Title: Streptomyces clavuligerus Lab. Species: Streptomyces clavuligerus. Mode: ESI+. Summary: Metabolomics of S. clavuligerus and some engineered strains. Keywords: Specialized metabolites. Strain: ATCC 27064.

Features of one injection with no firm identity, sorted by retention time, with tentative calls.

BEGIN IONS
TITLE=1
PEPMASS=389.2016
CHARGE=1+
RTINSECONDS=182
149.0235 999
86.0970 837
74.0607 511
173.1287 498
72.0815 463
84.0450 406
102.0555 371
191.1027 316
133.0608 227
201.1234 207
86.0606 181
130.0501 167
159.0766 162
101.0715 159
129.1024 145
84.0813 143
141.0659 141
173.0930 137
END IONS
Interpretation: Small ions: 173.1287 C8H17N2O2+, 159.0766 C6H11N2O3+, 141.0659 C6H9N2O2+, 130.0501 C5H8NO3+, 129.1024 C6H13N2O+, 102.0555 C4H8NO2+, 101.0715 C4H9N2O+, 86.0970 C5H12N+, 86.0606 C4H8NO+, 84.0813 C5H10N+, 84.0450 C4H6NO+, 74.0607 C3H8NO+, 72.0815 C4H10N+. Often a marker: 86.0970 (leucine or isoleucine immonium), 84.0450 (glutamate or glutamine fragment); isomers are possible.

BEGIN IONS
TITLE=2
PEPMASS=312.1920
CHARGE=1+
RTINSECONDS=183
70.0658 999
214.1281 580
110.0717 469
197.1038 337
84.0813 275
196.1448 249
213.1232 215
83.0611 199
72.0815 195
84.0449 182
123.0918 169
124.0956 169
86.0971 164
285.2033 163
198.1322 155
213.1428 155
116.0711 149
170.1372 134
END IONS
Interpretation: [M+H]+ of C15H25N3O4; a weak lead is Val-pro-pro, CC(C)C(N)C(=O)N1CCCC1C(=O)N1CCCC1C(=O)O or something close to it.
Ranked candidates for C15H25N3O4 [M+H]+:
- Val-pro-pro, CC(C)C(N)C(=O)N1CCCC1C(=O)N1CCCC1C(=O)O 0.43
- Pro-Val-Pro, CC(C)C(NC(=O)C1CCCN1)C(=O)N1CCCC1C(=O)O 0.05
- none of these 0.52
Peak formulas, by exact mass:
- 213.1232: C10H17N2O3+ (C5H9NO lost)
- 196.1448: C10H18N3O+
- 123.0918: C7H11N2+
- 116.0711: C5H10NO2+
- 110.0717: C5H8N3+
- 86.0971: C5H12N+
- 84.0813: C5H10N+
- 84.0449: C4H6NO+
- 83.0611: C4H7N2+
- 72.0815: C4H10N+
- 70.0658: C4H8N+

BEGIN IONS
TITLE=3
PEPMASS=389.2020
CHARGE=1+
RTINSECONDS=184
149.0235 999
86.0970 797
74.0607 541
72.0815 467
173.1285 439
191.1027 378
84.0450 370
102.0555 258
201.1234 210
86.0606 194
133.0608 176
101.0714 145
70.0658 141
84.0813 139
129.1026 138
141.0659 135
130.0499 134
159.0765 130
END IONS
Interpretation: Small ions: 173.1285 C8H17N2O2+, 159.0765 C6H11N2O3+, 141.0659 C6H9N2O2+, 130.0499 C5H8NO3+, 129.1026 C6H13N2O+, 102.0555 C4H8NO2+, 101.0714 C4H9N2O+, 86.0970 C5H12N+, 86.0606 C4H8NO+, 84.0813 C5H10N+, 84.0450 C4H6NO+, 74.0607 C3H8NO+, 72.0815 C4H10N+. Often a marker: 86.0970 (leucine or isoleucine immonium), 84.0450 (glutamate or glutamine fragment); isomers are possible.

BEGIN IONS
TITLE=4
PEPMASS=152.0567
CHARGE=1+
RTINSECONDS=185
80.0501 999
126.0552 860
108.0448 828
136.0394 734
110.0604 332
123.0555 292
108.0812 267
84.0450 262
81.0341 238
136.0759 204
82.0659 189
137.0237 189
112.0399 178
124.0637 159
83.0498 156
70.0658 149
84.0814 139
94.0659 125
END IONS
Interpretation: Tentative composition C5H6N5O+. A better scan would help confirm this. Much of the strong signal is not assigned to this ion.

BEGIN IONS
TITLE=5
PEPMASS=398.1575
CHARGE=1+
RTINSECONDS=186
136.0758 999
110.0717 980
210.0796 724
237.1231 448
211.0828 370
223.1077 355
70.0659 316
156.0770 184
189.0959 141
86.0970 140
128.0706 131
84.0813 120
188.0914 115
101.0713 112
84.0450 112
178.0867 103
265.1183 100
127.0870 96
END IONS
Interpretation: [M+H]+ of C17H23N3O8; a weak lead is Tyr-Ser-Glu, NC(Cc1ccc(O)cc1)C(=O)NC(CO)C(=O)NC(CCC(=O)O)C(=O)O or something close to it. Likely class: Polypeptides.
Peak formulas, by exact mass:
- 265.1183: C13H17N2O4+
- 237.1231: C12H17N2O3+
- 223.1077: C11H15N2O3+
- 210.0796: C13H10N2O+•
- 188.0914: C8H14NO4+
- 178.0867: C10H12NO2+
- 156.0770: C6H10N3O2+
- 136.0758: C8H10NO+
- 128.0706: C6H10NO2+
- 127.0870: C6H11N2O+
- 110.0717: C5H8N3+
- 101.0713: C4H9N2O+
- 86.0970: C5H12N+
- 84.0813: C5H10N+
- 84.0450: C4H6NO+
- 70.0659: C4H8N+

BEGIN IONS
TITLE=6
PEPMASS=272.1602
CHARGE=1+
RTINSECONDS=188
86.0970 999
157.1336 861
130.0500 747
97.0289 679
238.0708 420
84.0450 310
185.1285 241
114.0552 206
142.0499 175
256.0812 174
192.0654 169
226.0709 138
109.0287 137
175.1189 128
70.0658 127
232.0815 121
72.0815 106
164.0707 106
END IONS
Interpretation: Tentative composition C12H22N3O4+. This ion alone may not settle the call.
Peak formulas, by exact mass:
- 185.1285: C9H17N2O2+ (C3H5NO2 lost)
- 164.0707: C9H10NO2+
- 157.1336: C8H17N2O+
- 142.0499: C6H8NO3+
- 130.0500: C5H8NO3+
- 114.0552: C5H8NO2+
- 109.0287: C6H5O2+
- 97.0289: C5H5O2+
- 86.0970: C5H12N+
- 84.0450: C4H6NO+
- 72.0815: C4H10N+
- 70.0658: C4H8N+

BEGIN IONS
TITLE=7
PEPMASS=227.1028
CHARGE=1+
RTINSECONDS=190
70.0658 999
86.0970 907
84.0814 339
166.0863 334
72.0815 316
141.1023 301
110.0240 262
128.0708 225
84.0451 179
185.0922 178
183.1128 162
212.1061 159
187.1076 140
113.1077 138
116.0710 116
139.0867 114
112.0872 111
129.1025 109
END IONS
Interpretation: C10H15N2O4+; most likely C10H14N2O4 as [M+H]+. No structure assigned. Likely class: Carboxylic acids and derivatives.
Peak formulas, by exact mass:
- 185.0922: C8H13N2O3+ (C2H2O lost)
- 183.1128: C9H15N2O2+ (CO2 lost)
- 166.0863: C9H12NO2+ (CH3NO2 lost)
- 141.1023: C7H13N2O+ (C3H2O3 lost)
- 139.0867: C7H11N2O+ (C3H4O3 lost)
- 129.1025: C6H13N2O+ (C4H2O3 lost)
- 128.0708: C6H10NO2+ (C4H5NO2 lost)
- 116.0710: C5H10NO2+
- 113.1077: C6H13N2+
- 110.0240: C5H4NO2+
- 86.0970: C5H12N+
- 84.0814: C5H10N+
- 84.0451: C4H6NO+
- 72.0815: C4H10N+
- 70.0658: C4H8N+

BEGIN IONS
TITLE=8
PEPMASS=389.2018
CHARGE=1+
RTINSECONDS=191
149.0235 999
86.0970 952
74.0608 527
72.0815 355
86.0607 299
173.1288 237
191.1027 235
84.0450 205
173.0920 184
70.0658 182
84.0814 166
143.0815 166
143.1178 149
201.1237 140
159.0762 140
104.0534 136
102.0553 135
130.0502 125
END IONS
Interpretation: Small ions: 173.1288 C8H17N2O2+, 173.0920 C7H13N2O3+, 159.0762 C6H11N2O3+, 143.1178 C7H15N2O+, 143.0815 C6H11N2O2+, 130.0502 C5H8NO3+, 102.0553 C4H8NO2+, 86.0970 C5H12N+, 86.0607 C4H8NO+, 84.0814 C5H10N+, 84.0450 C4H6NO+, 70.0658 C4H8N+. Often a marker: 86.0970 (leucine or isoleucine immonium), 84.0814 (lysine or pipecolate immonium), 84.0450 (glutamate or glutamine fragment); isomers are possible.

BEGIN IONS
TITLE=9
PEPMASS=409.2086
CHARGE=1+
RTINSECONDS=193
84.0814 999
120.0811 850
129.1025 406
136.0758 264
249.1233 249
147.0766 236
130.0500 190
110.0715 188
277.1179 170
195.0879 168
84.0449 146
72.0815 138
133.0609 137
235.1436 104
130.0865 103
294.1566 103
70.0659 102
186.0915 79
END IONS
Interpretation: Tentative composition C19H29N4O6+. This spectrum alone may not be enough to confirm it.
Peak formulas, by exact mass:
- 277.1179: C14H17N2O4+
- 249.1233: C13H17N2O3+
- 235.1436: C13H19N2O2+
- 195.0879: C8H11N4O2+
- 186.0915: C12H12NO+
- 147.0766: C5H11N2O3+
- 136.0758: C8H10NO+
- 133.0609: C4H9N2O3+
- 130.0865: C6H12NO2+
- 130.0500: C5H8NO3+
- 129.1025: C6H13N2O+
- 120.0811: C8H10N+
- 110.0715: C5H8N3+
- 84.0814: C5H10N+
- 84.0449: C4H6NO+
- 72.0815: C4H10N+
- 70.0659: C4H8N+

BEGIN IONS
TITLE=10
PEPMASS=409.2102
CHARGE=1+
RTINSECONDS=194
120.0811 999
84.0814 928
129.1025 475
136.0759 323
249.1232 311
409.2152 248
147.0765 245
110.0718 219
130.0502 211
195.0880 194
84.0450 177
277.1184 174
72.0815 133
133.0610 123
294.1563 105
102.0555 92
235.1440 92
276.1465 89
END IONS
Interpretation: Small ions: 147.0765 C5H11N2O3+, 136.0759 C8H10NO+, 130.0502 C5H8NO3+, 129.1025 C6H13N2O+, 120.0811 C8H10N+, 110.0718 C5H8N3+, 102.0555 C4H8NO2+, 84.0814 C5H10N+, 84.0450 C4H6NO+. Often a marker: 136.0759 (tyrosine immonium), 120.0811 (phenylalanine immonium), 110.0718 (histidine immonium); isomers are possible.

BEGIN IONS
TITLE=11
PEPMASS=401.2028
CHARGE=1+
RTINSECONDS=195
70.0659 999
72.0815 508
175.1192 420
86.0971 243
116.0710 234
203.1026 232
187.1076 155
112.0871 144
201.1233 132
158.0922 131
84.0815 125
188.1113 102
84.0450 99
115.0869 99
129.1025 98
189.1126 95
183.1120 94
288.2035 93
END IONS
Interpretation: Tentative composition C17H29N4O7+.
Peak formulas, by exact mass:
- 203.1026: C8H15N2O4+
- 201.1233: C9H17N2O3+
- 189.1126: C9H17O4+
- 187.1076: C8H15N2O3+
- 175.1192: C6H15N4O2+
- 158.0922: C6H12N3O2+
- 129.1025: C6H13N2O+
- 116.0710: C5H10NO2+
- 115.0869: C5H11N2O+
- 112.0871: C5H10N3+
- 86.0971: C5H12N+
- 84.0815: C5H10N+
- 84.0450: C4H6NO+
- 72.0815: C4H10N+
- 70.0659: C4H8N+

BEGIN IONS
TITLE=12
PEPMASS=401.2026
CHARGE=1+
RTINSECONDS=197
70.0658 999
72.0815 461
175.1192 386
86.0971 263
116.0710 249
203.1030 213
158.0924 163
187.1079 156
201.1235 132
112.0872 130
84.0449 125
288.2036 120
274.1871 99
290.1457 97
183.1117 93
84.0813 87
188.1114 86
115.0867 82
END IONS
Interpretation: Tentative composition C17H29N4O7+.
Peak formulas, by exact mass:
- 203.1030: C8H15N2O4+
- 201.1235: C9H17N2O3+
- 187.1079: C8H15N2O3+
- 175.1192: C6H15N4O2+
- 158.0924: C6H12N3O2+
- 116.0710: C5H10NO2+
- 115.0867: C5H11N2O+
- 112.0872: C5H10N3+
- 86.0971: C5H12N+
- 84.0813: C5H10N+
- 84.0449: C4H6NO+
- 72.0815: C4H10N+
- 70.0658: C4H8N+

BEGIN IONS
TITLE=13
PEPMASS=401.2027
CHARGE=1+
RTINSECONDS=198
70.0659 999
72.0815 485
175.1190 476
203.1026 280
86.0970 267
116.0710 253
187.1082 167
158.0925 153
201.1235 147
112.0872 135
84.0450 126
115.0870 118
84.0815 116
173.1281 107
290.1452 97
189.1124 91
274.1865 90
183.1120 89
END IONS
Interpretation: Tentative composition C17H29N4O7+.
Peak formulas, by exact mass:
- 203.1026: C8H15N2O4+
- 201.1235: C9H17N2O3+
- 189.1124: C9H17O4+
- 187.1082: C8H15N2O3+
- 175.1190: C6H15N4O2+
- 173.1281: C8H17N2O2+
- 158.0925: C6H12N3O2+
- 116.0710: C5H10NO2+
- 115.0870: C5H11N2O+
- 112.0872: C5H10N3+
- 86.0970: C5H12N+
- 84.0815: C5H10N+
- 84.0450: C4H6NO+
- 72.0815: C4H10N+
- 70.0659: C4H8N+

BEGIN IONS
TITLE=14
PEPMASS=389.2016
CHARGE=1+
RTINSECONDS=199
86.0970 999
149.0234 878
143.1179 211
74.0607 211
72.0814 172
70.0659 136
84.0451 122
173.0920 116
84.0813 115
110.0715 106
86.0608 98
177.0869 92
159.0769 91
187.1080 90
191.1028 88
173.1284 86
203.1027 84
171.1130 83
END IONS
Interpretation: Small ions: 173.1284 C8H17N2O2+, 173.0920 C7H13N2O3+, 171.1130 C8H15N2O2+, 159.0769 C6H11N2O3+, 143.1179 C7H15N2O+, 110.0715 C5H8N3+, 86.0970 C5H12N+, 84.0813 C5H10N+, 84.0451 C4H6NO+, 74.0607 C3H8NO+, 72.0814 C4H10N+. Often a marker: 86.0970 (leucine or isoleucine immonium); isomers are possible.

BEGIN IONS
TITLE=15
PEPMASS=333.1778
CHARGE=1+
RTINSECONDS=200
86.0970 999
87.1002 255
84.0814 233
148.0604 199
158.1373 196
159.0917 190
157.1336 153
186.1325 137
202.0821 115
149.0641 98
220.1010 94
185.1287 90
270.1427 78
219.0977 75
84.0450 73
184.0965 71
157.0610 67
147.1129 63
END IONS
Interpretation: C13H25N4O6+; most likely C13H24N4O6 as [M+H]+. No structure assigned.
Peak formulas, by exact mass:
- 219.0977: C8H15N2O5+
- 202.0821: C7H12N3O4+
- 185.1287: C9H17N2O2+
- 184.0965: C9H14NO3+
- 159.0917: C10H11N2+
- 157.1336: C8H17N2O+
- 157.0610: C6H9N2O3+
- 148.0604: C5H10NO4+
- 147.1129: C6H15N2O2+
- 86.0970: C5H12N+
- 84.0814: C5H10N+
- 84.0450: C4H6NO+

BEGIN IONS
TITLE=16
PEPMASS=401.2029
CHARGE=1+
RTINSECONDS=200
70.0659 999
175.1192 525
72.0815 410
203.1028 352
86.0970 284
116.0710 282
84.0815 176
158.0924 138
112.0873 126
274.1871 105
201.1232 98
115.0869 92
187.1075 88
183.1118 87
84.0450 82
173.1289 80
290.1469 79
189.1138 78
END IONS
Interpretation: Tentative composition C17H29N4O7+.
Peak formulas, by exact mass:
- 203.1028: C8H15N2O4+
- 201.1232: C9H17N2O3+
- 189.1138: C10H13N4+
- 187.1075: C8H15N2O3+
- 175.1192: C6H15N4O2+
- 173.1289: C8H17N2O2+
- 158.0924: C6H12N3O2+
- 116.0710: C5H10NO2+
- 115.0869: C5H11N2O+
- 112.0873: C5H10N3+
- 86.0970: C5H12N+
- 84.0815: C5H10N+
- 84.0450: C4H6NO+
- 72.0815: C4H10N+
- 70.0659: C4H8N+

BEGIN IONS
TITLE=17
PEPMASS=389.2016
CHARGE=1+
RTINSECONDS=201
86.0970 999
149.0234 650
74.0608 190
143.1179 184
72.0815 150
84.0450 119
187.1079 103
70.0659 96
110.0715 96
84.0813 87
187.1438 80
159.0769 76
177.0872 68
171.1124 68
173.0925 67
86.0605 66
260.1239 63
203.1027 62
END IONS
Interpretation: Small ions: 173.0925 C7H13N2O3+, 159.0769 C6H11N2O3+, 143.1179 C7H15N2O+, 110.0715 C5H8N3+, 86.0970 C5H12N+, 86.0605 C4H8NO+, 84.0813 C5H10N+, 84.0450 C4H6NO+. Often a marker: 86.0970 (leucine or isoleucine immonium); isomers are possible.

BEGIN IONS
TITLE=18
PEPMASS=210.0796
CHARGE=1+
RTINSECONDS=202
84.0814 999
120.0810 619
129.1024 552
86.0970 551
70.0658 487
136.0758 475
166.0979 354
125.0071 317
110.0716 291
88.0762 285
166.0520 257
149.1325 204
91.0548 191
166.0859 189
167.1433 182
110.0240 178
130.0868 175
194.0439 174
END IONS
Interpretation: Tentative composition C7H16NO4S+. This spectrum alone may not be enough to confirm it.

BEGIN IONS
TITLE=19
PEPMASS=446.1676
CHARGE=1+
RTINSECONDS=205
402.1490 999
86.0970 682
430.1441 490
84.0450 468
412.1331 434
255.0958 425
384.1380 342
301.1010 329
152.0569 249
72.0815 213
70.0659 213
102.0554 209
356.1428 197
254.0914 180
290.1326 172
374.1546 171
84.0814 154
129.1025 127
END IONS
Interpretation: Small ions: 129.1025 C6H13N2O+, 102.0554 C4H8NO2+, 86.0970 C5H12N+, 84.0814 C5H10N+, 84.0450 C4H6NO+. Often a marker: 86.0970 (leucine or isoleucine immonium), 84.0814 (lysine or pipecolate immonium), 84.0450 (glutamate or glutamine fragment); isomers are possible.

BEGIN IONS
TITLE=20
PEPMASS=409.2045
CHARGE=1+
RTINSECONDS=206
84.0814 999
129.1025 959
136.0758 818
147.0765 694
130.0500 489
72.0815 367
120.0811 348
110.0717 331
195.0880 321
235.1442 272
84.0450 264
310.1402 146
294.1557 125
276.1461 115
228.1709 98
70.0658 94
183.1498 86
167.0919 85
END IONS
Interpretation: Small ions: 167.0919 C6H15O5+, 147.0765 C5H11N2O3+, 136.0758 C8H10NO+, 130.0500 C5H8NO3+, 129.1025 C6H13N2O+, 120.0811 C8H10N+, 110.0717 C5H8N3+, 84.0814 C5H10N+, 84.0450 C4H6NO+. Often a marker: 136.0758 (tyrosine immonium), 120.0811 (phenylalanine immonium), 110.0717 (histidine immonium); isomers are possible. Formula candidates: C14H29N6O8+ (score 0.20, explains 85%).

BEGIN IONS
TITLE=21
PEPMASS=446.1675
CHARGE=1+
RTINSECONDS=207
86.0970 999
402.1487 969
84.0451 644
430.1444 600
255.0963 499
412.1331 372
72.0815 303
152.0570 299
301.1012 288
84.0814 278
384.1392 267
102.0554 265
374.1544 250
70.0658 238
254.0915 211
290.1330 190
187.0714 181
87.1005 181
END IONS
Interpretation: Small ions: 102.0554 C4H8NO2+, 86.0970 C5H12N+, 84.0814 C5H10N+, 84.0451 C4H6NO+, 72.0815 C4H10N+. Often a marker: 86.0970 (leucine or isoleucine immonium), 84.0814 (lysine or pipecolate immonium), 84.0451 (glutamate or glutamine fragment); isomers are possible.

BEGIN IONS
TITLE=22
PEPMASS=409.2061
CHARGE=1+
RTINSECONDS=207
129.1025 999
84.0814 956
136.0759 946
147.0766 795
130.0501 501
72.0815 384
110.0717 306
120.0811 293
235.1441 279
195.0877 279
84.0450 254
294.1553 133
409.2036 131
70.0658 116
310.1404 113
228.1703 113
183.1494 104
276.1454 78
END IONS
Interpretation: Small ions: 147.0766 C5H11N2O3+, 136.0759 C8H10NO+, 130.0501 C5H8NO3+, 129.1025 C6H13N2O+, 120.0811 C8H10N+, 110.0717 C5H8N3+, 84.0814 C5H10N+, 84.0450 C4H6NO+. Often a marker: 136.0759 (tyrosine immonium), 120.0811 (phenylalanine immonium), 110.0717 (histidine immonium); isomers are possible.

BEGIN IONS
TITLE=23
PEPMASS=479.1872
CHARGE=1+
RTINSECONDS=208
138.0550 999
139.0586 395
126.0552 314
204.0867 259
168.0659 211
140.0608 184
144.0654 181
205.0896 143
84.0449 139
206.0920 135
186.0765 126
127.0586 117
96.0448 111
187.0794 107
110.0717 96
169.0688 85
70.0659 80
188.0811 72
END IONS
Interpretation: Likely (NAG)(NAM)-None, CC(=O)NC1C(OC2C(CO)OC(O)C(NC(C)=O)C2OC(C)C(=O)O)OC(CO)C(O)C1O or a close isomer (C19H32N2O13, [M+H-H2O]+). Likely class: Organooxygen compounds.
Ranked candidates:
- (NAG)(NAM)-None, CC(=O)NC1C(OC2C(CO)OC(O)C(NC(C)=O)C2OC(C)C(=O)O)OC(CO)C(O)C1O as [M+H-H2O]+ 0.14
- (NAG)(anNAM)-None, CC(=O)NC1C(OC2C3COC(O3)C(NC(C)=O)C2OC(C)C(=O)O)OC(CO)C(O)C1O as [M+H]+ 0.04
- none of these 0.82
Peak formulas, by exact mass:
- 205.0896: C15H11N+•
- 204.0867: C8H14NO5+
- 186.0765: C8H12NO4+
- 168.0659: C8H10NO3+
- 144.0654: C6H10NO3+
- 138.0550: C7H8NO2+
- 126.0552: C6H8NO2+
- 96.0448: C5H6NO+
- 84.0449: C4H6NO+
- 70.0659: C4H8N+

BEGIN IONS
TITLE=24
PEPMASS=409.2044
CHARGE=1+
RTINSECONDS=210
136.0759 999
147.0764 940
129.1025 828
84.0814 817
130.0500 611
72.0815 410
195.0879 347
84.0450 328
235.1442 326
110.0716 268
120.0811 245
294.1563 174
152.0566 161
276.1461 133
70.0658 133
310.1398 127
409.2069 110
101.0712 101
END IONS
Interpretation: Small ions: 147.0764 C5H11N2O3+, 136.0759 C8H10NO+, 130.0500 C5H8NO3+, 129.1025 C6H13N2O+, 120.0811 C8H10N+, 110.0716 C5H8N3+, 101.0712 C4H9N2O+, 84.0814 C5H10N+, 84.0450 C4H6NO+, 72.0815 C4H10N+, 70.0658 C4H8N+. Often a marker: 136.0759 (tyrosine immonium), 120.0811 (phenylalanine immonium), 110.0716 (histidine immonium); isomers are possible. Formula candidates: C14H29N6O8+ (score 0.20, explains 100%).

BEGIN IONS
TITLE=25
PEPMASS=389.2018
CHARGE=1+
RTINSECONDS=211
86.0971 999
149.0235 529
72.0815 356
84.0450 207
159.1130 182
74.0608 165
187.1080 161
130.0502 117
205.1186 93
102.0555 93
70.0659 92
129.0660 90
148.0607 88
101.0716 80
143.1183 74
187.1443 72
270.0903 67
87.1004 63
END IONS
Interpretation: Small ions: 159.1130 C7H15N2O2+, 148.0607 C5H10NO4+, 143.1183 C7H15N2O+, 130.0502 C5H8NO3+, 129.0660 C5H9N2O2+, 102.0555 C4H8NO2+, 101.0716 C4H9N2O+, 86.0971 C5H12N+, 84.0450 C4H6NO+. Often a marker: 86.0971 (leucine or isoleucine immonium), 84.0450 (glutamate or glutamine fragment); isomers are possible.
